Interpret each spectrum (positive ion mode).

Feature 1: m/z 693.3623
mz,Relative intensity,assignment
335.2385,40,
336.2404,12,
353.2470,7,C16H37N2O4S+
411.2517,12,C21H35N2O6+
460.2523,59,
461.2567,17,
478.2632,100,
479.2644,33,
480.2634,9,C22H42NO8S+
496.2733,18,C26H42NO6S+
514.2833,27,
515.2841,8,
536.2676,16,C25H44O10S+•
573.3020,8,
Annotation?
Best ion formula, uncertain: C32H57N2O12S+. RT = 4.1 min

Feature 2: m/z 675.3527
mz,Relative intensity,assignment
127.0397,20,C6H7O3+
148.0031,21,
187.0604,16,C8H11O5+
335.2381,22,
353.2476,43,
354.2525,9,
439.3547,19,C25H47N2O4+
457.3640,16,
460.2520,31,C23H40O7S+•
478.2629,100,C26H40NO5S+
479.2678,37,
496.2716,34,C29H38NO6+
500.2480,16,
518.2524,42,
What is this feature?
Best ion formula, uncertain: C32H55N2O11S+. Another ion of the same compound would help confirm this. RT = 4.3 min

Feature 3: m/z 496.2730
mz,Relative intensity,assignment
126.0228,81,C2H8NO3S+
147.1166,22,C11H15+
159.1172,26,C12H15+
177.1279,36,C12H17O+
208.0641,30,C7H14NO4S+
211.1492,30,C16H19+
229.1605,22,
317.2260,24,
335.2379,92,C24H31O+
336.2411,30,
353.2480,100,C24H33O2+
354.2494,35,
460.2505,32,
478.2611,40,
Best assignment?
Ion C26H42NO6S+, likely [M+H]+ of C26H41NO6S; structure open. RT = 4.3 min.
Ranked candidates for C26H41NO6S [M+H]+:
- CC(CCC(=O)NCCS(=O)(=O)O)C1CCC2C3C(O)CC4=CC(=O)CCC4(C)C3CCC12C 17%
- CC(CCC(=O)NCCS(=O)(=O)O)C1CCC2C3CCC4CC(=O)CCC4(C)C3=CC(O)C12C (in silico) 4%
- something else 79%

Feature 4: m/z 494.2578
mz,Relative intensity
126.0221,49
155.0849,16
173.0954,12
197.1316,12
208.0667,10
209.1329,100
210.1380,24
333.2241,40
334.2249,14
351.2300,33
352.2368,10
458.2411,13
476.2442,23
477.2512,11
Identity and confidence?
Best ion formula, uncertain: C26H40NO6S+. A better scan would help confirm this. RT = 4.4 min

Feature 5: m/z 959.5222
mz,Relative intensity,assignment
141.0192,14,C6H5O4+
147.0641,13,
189.1636,13,C14H21+
205.1600,17,C14H21O+
207.1741,25,C14H23O+
233.1901,12,C16H25O+
381.3184,15,
421.3481,57,C30H45O+
422.3506,18,
439.3577,100,C30H47O2+
440.3593,27,
457.3687,68,C30H49O3+
458.3690,18,
597.3738,13,
Best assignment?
Tentatively CC1OC(OC2C(OC3C(OC4CCC5(C)C(CCC6(C)C5CC=C5C7CC(C)(CO)CC(O)C7(C)CCC56C)C4(C)CO)OC(C(=O)O)C(O)C3O)OC(CO)C(O)C2O)C(O)C(O)C1O or a related isomer (C48H78O19, [M+H]+). RT = 4.5 min.
Ranked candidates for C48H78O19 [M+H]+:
- CC1OC(OC2C(OC3C(OC4CCC5(C)C(CCC6(C)C5CC=C5C7CC(C)(CO)CC(O)C7(C)CCC56C)C4(C)CO)OC(C(=O)O)C(O)C3O)OC(CO)C(O)C2O)C(O)C(O)C1O 26%
- soyasaponin A3, CC1OC(OC2C(OC3C(OC4CCC5(C)C(CCC6(C)C5CC=C5C7CC(C)(C)C(O)C(O)C7(C)CCC56C)C4(C)CO)OC(C(=O)O)C(O)C3O)OC(CO)C(O)C2O)C(O)C(O)C1O 11%
- CC1OC(OC2C(OC3C(OC4CCC5(C)C(CCC6(C)C5CC=C5C7CC(C)(CO)C(C)C(O)C7(C)CCC56C)C4CO)OC(C(=O)O)C(O)C3O)OC(CO)C(O)C2O)C(O)C(O)C1O 5%
- something else 58%

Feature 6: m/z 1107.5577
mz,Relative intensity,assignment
145.0490,14,C6H9O4+
163.0605,39,C6H11O5+
421.3477,81,C30H45O+
422.3520,27,
423.3628,13,C30H47O+
439.3572,100,C30H47O2+
440.3613,36,
457.3704,30,C30H49O3+
458.3688,17,
571.4010,12,
597.3795,12,
615.3902,12,C36H55O8+
698.2865,12,
704.3051,19,
Which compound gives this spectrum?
Tentatively Soyasaponin A2, CC1(C)CC2C3=CCC4C5(C)CCC(OC6OC(C(=O)O)C(O)C(O)C6OC6OC(CO)C(O)C(O)C6O)C(C)(CO)C5CCC4(C)C3(C)CCC2(C)C(OC2OCC(O)C(OC3OC(CO)C(O)C(O)C3O)C2O)C1O or a related isomer (C53H86O24, [M+H]+). RT = 4.5 min.
Ranked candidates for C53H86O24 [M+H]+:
- Soyasaponin A2, CC1(C)CC2C3=CCC4C5(C)CCC(OC6OC(C(=O)O)C(O)C(O)C6OC6OC(CO)C(O)C(O)C6O)C(C)(CO)C5CCC4(C)C3(C)CCC2(C)C(OC2OCC(O)C(OC3OC(CO)C(O)C(O)C3O)C2O)C1O 55%
- CC1(C)CC2C3=CCC4C5(C)CCC(OC6OC(C(=O)O)C(O)C(O)C6OC6OC(CO)C(O)C(O)C6O)C(C)(CO)C5CCC4(C)C3(C)CCC2(C)C(OC2OCC(O)C(O)C2OC2OC(CO)C(O)C(O)C2O)C1O 15%
- CC1(C)CC2C3=CCC4C5(C)CCC(OC6OC(C(=O)O)C(O)C(O)C6OC6OC(CO)C(O)C(O)C6OC6OC(CO)C(O)C(O)C6O)C(C)(CO)C5CCC4(C)C3(C)CCC2(C)C(OC2OCC(O)C(O)C2O)C1O 10%
- something else 20%

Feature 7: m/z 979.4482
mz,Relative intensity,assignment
123.1173,5,C9H15+
191.1801,5,C14H23+
203.0182,8,C7H7O7+
241.0320,8,C8H10NaO7+
361.0390,100,C11H14NaO12+
362.0402,8,
377.0308,11,
440.3589,9,
441.3679,6,
623.3909,9,
641.4078,18,C38H57O8+
859.4566,5,
977.4323,43,
979.4544,95,precursor
Identity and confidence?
Likely Betavulgaroside III, CC1(C)CCC2(C(=O)OC3OC(CO)C(O)C(O)C3O)CCC3(C)C(=CCC4C5(C)CCC(OC6OC(C(=O)O)C(O)C(OC(OCC(=O)O)C(O)C(=O)O)C6O)C(C)(C)C5CCC43C)C2C1 or a close isomer (C47H72O20, [M+Na]+). Class: Prenol lipids. RT = 5.0 min.
Ranked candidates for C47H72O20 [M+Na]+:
- Betavulgaroside III, CC1(C)CCC2(C(=O)OC3OC(CO)C(O)C(O)C3O)CCC3(C)C(=CCC4C5(C)CCC(OC6OC(C(=O)O)C(O)C(OC(OCC(=O)O)C(O)C(=O)O)C6O)C(C)(C)C5CCC43C)C2C1 75%
- something else 25%

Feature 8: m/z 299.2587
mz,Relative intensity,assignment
81.0703,58,C6H9+
83.0854,38,C6H11+
95.0866,100,C7H11+
97.1011,49,C7H13+
107.0856,33,C8H11+
109.1028,63,
119.0860,58,C9H11+
121.1016,29,C9H13+
123.1166,36,C9H15+
133.1020,66,C10H13+
147.1175,42,C11H15+
149.1336,33,C11H17+
161.1325,37,C12H17+
175.1485,31,
Which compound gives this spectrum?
Tentatively the lipid FA 18:1;O (C18H34O3, [M+H]+). RT = 5.6 min

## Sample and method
Organism: Acinonyx jubatus
Acquired on: maXis
Material: feces
Treatment: Special Beef diet
Health: healthy
Data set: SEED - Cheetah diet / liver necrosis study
Tags: cheetah, liver, diet, food, fecal
